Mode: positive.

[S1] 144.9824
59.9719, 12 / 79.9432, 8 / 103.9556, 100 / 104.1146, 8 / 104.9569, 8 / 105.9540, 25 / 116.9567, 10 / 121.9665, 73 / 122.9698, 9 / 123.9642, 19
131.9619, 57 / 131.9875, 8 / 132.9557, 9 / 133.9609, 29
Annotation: Reads as inorganic or metal-containing ion. Observed at 479 s.

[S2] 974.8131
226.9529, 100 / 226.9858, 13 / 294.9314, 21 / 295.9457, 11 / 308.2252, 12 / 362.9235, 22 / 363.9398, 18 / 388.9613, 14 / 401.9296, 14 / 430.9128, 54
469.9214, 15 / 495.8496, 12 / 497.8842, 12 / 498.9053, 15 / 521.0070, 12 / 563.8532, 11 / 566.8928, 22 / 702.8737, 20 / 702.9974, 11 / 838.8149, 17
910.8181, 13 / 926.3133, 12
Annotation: Ion formula probably C63H108NO6+. Much of the strong signal is not assigned to this ion. Observed at 485 s.

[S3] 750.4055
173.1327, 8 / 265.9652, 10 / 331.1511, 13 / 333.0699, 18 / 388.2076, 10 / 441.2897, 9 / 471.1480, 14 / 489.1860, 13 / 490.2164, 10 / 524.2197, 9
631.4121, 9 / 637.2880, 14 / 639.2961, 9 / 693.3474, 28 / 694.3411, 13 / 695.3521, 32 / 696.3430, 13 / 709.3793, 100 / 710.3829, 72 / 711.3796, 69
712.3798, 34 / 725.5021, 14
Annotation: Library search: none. No confident formula. Mass differences fit C4H8 to 694.3411. Observed at 557 s.

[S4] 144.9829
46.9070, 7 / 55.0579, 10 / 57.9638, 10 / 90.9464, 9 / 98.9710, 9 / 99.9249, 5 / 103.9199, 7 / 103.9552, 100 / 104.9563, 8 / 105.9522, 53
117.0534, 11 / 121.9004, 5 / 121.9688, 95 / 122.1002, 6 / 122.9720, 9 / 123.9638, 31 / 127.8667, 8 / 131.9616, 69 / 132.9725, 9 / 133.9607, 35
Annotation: Reads as inorganic or metal-containing ion. Observed at 569 s.

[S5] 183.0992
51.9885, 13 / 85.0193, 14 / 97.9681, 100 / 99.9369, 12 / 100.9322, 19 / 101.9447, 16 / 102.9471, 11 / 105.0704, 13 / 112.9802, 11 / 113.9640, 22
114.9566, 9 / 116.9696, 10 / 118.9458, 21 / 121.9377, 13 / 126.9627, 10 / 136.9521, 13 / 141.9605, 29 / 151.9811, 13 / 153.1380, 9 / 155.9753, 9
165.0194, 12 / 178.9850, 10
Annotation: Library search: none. No confident formula. Observed at 601 s.

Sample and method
Species named by the depositors: Homo sapiens
MS platform: maXis
Study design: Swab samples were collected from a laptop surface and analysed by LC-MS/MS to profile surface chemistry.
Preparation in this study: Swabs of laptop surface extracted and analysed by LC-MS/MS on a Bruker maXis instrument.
This injection: setting: laptop surface; material: laptop surface swab
Dataset: laptop v3
